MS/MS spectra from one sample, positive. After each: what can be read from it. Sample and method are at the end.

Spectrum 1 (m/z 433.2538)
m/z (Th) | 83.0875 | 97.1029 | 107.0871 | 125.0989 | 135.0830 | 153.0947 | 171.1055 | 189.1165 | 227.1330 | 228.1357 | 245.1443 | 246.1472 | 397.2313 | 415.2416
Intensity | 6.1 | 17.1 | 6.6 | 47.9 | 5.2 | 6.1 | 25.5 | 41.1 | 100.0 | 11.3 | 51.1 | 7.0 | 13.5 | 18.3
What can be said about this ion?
Neutral losses: H2O to 415.2416, 2 H2O to 397.2313. Low-mass fragments fit 107.0871 C8H11+, 97.1029 C7H13+, 83.0875 C6H11+. Formula: undetermined. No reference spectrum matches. Eluted at 4.9 min.

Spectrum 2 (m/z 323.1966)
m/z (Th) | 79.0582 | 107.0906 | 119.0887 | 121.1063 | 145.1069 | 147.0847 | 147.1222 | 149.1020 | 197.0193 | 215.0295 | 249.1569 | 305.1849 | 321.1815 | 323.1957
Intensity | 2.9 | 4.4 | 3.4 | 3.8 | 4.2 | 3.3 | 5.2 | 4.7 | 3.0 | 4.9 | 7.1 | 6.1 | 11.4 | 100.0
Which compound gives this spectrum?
Neutral losses: H2O to 305.1849. Formula: undetermined. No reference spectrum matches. Eluted at 4.2 min.

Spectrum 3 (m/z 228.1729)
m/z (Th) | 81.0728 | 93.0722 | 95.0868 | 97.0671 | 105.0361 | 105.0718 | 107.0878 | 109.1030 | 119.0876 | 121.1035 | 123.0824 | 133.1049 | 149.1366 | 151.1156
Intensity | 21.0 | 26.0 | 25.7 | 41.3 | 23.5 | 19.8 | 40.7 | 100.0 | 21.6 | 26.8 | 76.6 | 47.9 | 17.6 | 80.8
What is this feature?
Low-mass fragments fit 123.0824 C8H11O+, 109.1030 C8H13+, 95.0868 C7H11+. Formula: undetermined. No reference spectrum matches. Eluted at 3.4 min.

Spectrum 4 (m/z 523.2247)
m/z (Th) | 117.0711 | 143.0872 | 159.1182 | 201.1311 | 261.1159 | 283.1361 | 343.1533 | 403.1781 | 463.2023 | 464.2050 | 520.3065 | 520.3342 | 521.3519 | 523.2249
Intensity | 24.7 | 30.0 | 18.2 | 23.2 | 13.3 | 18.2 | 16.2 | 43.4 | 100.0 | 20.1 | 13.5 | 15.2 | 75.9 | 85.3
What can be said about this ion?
Neutral losses: C2H4O2 to 463.2023. Formula: undetermined. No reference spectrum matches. Eluted at 5.0 min.

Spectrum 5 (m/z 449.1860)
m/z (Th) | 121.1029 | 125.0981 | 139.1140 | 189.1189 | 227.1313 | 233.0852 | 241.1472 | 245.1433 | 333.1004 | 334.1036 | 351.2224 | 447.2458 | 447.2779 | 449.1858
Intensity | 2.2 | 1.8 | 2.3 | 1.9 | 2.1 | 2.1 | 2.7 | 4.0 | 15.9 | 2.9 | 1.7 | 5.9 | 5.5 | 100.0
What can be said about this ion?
Low-mass fragments fit 125.0981 C8H13O+, 121.1029 C9H13+. Formula: undetermined. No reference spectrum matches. Eluted at 5.0 min.

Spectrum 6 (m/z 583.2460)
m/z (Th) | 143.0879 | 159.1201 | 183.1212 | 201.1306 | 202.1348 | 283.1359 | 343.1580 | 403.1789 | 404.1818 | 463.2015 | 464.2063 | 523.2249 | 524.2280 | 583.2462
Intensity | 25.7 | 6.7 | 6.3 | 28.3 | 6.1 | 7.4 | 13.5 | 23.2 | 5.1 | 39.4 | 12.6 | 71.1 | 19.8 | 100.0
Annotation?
Neutral losses: C2H4O2 to 523.2249, C6H12O6 to 403.1789. Tentative formulas, best first: C26H39N4O9S+ (97% of fragment height). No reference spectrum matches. Eluted at 5.0 min.

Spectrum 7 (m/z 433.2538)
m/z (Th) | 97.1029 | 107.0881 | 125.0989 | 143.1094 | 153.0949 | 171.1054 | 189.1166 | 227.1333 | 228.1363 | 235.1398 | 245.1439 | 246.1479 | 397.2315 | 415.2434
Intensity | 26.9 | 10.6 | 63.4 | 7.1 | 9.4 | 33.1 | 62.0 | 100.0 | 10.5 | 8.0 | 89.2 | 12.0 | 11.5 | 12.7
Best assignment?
Neutral losses: H2O to 415.2434, 2 H2O to 397.2315. Low-mass fragments fit 97.1029 C7H13+. Formula: undetermined. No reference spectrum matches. Eluted at 4.8 min.

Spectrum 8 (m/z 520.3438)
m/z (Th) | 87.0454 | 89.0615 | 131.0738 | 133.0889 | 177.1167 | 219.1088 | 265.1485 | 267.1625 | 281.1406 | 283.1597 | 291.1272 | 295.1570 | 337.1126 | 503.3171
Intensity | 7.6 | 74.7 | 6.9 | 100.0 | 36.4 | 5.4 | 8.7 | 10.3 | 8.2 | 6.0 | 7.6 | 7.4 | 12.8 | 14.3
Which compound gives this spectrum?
Neutral losses: NH3 to 503.3171. Low-mass fragments fit 89.0615 C4H9O2+, 87.0454 C4H7O2+. Possible markers: 89.0615 (polyethylene glycol unit). Tentative formulas, best first: C25H50N3O6S+ (89% of fragment height). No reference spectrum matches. Eluted at 3.2 min.

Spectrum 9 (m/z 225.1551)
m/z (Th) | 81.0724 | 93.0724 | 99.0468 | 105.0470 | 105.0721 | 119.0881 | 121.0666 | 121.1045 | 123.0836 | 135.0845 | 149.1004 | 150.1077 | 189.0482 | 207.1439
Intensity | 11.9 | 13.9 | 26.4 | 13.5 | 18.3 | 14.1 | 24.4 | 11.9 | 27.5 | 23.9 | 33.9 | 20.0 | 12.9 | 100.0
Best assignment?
Neutral losses: H2O to 207.1439. Formula: undetermined. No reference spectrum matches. Eluted at 3.6 min.

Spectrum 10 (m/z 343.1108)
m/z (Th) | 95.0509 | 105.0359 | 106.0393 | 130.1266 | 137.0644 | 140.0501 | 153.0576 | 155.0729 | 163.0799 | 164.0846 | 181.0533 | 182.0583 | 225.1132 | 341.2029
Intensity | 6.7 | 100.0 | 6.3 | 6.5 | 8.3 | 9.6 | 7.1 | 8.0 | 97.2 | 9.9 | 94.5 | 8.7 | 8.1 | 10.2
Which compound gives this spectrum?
Low-mass fragments fit 95.0509 C6H7O+. Tentative formulas, best first: C18H19N2O3S+ (87% of fragment height). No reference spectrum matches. Eluted at 3.3 min.

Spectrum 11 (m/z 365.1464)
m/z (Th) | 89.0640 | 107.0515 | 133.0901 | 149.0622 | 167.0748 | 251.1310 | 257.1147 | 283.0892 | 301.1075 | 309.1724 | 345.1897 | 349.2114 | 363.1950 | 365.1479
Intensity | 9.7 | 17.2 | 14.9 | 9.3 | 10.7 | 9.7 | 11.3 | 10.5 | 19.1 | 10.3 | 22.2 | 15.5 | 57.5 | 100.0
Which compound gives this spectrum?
Formula: undetermined. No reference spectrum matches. Eluted at 3.6 min.

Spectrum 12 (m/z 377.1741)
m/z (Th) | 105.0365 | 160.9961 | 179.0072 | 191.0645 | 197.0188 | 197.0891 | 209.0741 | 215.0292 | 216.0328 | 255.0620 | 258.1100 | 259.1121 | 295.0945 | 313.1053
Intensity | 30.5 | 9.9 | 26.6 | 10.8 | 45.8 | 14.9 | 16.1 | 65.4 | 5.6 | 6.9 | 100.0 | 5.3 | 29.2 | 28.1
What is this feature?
Ion formula probably C19H30KO5+. This ion alone may not settle the call. Some main peaks are unassigned, so the spectrum may be mixed. Eluted at 4.6 min.

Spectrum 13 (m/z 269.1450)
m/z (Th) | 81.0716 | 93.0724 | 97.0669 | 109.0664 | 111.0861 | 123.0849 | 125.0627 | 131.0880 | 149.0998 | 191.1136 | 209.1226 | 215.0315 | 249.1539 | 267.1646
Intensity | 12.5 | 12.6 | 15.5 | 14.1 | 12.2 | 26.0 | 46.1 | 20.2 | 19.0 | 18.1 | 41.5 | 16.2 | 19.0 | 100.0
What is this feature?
Neutral losses: C2H4O2 to 209.1226, C6H10O4 to 123.0849. Low-mass fragments fit 81.0716 C6H9+. Formula: undetermined. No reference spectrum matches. Eluted at 3.6 min.

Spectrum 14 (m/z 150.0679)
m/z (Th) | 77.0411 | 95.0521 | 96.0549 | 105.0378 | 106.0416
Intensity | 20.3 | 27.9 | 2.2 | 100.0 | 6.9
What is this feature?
Ion formula probably C7H8N3O+. This scan alone may not settle the call. Some main peaks are unassigned, so the spectrum may be mixed. Eluted at 3.7 min.

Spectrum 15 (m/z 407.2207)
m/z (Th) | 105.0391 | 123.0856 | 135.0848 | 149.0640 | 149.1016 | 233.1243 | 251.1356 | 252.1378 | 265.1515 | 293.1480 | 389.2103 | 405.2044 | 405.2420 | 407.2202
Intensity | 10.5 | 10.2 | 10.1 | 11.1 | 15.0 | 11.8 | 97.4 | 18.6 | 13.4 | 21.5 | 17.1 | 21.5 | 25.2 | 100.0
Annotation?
Neutral losses: H2O to 389.2103. Tentative formulas, best first: C18H35N2O6S+ (85% of fragment height). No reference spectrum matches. Eluted at 4.2 min.

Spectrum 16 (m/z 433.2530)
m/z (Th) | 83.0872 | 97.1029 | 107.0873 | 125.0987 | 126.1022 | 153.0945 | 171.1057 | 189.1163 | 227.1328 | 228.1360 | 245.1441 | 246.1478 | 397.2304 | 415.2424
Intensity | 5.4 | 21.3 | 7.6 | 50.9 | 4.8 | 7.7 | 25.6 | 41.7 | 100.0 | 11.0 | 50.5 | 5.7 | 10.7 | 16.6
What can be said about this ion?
Neutral losses: H2O to 415.2424, 2 H2O to 397.2304. Low-mass fragments fit 107.0873 C8H11+, 97.1029 C7H13+, 83.0872 C6H11+. Formula: undetermined. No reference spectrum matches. Eluted at 4.9 min.

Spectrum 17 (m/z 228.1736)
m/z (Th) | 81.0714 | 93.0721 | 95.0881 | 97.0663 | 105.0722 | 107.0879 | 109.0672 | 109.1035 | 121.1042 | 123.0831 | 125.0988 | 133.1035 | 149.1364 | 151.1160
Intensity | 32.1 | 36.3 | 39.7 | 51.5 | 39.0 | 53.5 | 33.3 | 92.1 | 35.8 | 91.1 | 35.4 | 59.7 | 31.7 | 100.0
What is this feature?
Low-mass fragments fit 81.0714 C6H9+. Formula: undetermined. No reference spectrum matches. Eluted at 3.4 min.

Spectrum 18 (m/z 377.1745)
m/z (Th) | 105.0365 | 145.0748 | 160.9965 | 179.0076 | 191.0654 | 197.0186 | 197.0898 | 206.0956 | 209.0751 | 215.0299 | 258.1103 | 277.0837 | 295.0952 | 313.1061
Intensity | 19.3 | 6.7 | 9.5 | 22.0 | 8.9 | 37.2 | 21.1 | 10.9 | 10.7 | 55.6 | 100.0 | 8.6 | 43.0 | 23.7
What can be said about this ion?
Tentative formulas, best first: C16H29N2O6S+ (92% of fragment height). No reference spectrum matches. Eluted at 4.6 min.

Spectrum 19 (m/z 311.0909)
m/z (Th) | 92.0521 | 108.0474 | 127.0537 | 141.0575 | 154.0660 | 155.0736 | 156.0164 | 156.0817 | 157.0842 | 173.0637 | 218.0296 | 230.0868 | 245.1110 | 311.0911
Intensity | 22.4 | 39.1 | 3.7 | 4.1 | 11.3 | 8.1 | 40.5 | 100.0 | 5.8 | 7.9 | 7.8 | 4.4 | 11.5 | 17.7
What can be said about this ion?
Formula: undetermined. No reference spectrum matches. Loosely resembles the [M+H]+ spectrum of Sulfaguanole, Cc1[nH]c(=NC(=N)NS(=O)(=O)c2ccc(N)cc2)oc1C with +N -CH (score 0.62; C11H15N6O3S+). Eluted at 3.9 min.

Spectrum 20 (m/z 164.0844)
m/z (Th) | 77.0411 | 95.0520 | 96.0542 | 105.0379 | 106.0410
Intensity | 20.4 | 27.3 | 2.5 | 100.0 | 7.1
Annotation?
Tentative formulas, best first: C5H14N3OS+ (64% of fragment height). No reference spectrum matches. Eluted at 4.4 min.

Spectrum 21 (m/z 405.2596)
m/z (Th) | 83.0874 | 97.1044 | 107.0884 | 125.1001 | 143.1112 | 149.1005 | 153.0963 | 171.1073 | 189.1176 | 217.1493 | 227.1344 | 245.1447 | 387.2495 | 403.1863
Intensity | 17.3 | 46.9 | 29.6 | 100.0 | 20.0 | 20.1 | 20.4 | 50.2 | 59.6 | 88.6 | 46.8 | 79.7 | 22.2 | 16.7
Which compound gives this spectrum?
Ion formula probably C24H37O5+. This scan alone may not settle the call. Some main peaks are unassigned, so the spectrum may be mixed. Eluted at 4.7 min.

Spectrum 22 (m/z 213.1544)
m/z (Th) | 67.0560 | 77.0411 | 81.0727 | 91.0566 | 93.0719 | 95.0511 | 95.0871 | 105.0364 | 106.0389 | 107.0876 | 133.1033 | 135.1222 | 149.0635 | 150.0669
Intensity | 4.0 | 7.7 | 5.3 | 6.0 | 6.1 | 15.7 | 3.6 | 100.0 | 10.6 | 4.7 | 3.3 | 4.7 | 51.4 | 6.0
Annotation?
Formula: undetermined. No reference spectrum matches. Eluted at 4.7 min.

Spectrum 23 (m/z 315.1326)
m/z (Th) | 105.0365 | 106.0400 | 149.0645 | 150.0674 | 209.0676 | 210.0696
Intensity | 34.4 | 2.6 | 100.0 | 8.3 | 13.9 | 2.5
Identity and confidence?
Ion formula probably C17H19N2O4+. This scan alone may not settle the call. Some main peaks are unassigned, so the spectrum may be mixed. Eluted at 4.6 min.

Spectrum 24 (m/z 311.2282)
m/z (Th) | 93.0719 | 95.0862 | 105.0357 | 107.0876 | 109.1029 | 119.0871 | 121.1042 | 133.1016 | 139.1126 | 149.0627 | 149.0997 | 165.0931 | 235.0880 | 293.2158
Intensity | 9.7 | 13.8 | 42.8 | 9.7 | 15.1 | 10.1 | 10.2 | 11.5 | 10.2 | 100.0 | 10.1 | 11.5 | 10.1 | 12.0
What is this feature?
Neutral losses: H2O to 293.2158. Low-mass fragments fit 109.1029 C8H13+, 107.0876 C8H11+, 95.0862 C7H11+, 93.0719 C7H9+. Formula: undetermined. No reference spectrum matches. Eluted at 4.9 min.

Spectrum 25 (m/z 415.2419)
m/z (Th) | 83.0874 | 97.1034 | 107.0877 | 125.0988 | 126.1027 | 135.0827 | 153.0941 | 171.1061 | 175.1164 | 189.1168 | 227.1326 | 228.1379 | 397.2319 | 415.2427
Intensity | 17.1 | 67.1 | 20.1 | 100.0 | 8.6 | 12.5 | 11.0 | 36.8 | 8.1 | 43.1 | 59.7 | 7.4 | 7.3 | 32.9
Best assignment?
Low-mass fragments fit 83.0874 C6H11+. Formula: undetermined. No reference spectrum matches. Eluted at 4.9 min.

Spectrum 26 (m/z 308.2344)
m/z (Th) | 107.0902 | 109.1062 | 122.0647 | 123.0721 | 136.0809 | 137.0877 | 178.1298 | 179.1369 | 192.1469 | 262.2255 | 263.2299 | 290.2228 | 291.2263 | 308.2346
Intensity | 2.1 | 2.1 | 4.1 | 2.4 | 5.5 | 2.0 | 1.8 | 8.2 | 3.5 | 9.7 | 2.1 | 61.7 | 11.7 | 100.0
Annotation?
Neutral losses: H2O to 290.2228. Tentative formulas, best first: C17H30N3O2+ (33% of fragment height). If right, neutral C17H29N3O2, [M+H]+. Under C17H30N3O2+: fragment formulas: 290.2228 C17H28N3O+, 262.2255 C16H28N3+. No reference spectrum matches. Eluted at 4.2 min.

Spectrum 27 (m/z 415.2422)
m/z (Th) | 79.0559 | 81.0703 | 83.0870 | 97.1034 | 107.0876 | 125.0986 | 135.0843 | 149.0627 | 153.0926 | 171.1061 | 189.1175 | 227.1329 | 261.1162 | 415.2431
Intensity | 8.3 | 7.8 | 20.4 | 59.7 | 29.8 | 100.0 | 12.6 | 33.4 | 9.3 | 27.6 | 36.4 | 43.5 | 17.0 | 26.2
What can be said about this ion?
Low-mass fragments fit 107.0876 C8H11+, 83.0870 C6H11+, 79.0559 C6H7+. Formula: undetermined. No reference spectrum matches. Eluted at 4.8 min.

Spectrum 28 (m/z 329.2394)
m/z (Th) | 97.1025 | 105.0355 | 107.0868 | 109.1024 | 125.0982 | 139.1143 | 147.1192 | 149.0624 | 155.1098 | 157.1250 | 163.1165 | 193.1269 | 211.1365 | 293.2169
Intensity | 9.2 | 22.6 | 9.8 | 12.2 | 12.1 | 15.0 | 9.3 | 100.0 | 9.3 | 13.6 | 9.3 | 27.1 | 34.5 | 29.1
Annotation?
Neutral losses: 2 H2O to 293.2169. Low-mass fragments fit 125.0982 C8H13O+, 109.1024 C8H13+, 107.0868 C8H11+, 97.1025 C7H13+. Formula: undetermined. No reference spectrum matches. Eluted at 5.0 min.

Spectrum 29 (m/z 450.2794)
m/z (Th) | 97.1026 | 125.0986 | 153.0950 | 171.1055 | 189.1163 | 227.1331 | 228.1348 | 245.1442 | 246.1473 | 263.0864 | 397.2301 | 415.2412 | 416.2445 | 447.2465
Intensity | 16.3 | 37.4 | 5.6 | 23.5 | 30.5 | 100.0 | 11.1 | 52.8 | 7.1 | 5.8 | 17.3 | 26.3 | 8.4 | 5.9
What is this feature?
Neutral losses: H2O + NH3 to 415.2412. Low-mass fragments fit 97.1026 C7H13+. Formula: undetermined. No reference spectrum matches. Eluted at 4.9 min.

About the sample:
Organism: Homo sapiens
Mass spectrometer: maXis
Preparation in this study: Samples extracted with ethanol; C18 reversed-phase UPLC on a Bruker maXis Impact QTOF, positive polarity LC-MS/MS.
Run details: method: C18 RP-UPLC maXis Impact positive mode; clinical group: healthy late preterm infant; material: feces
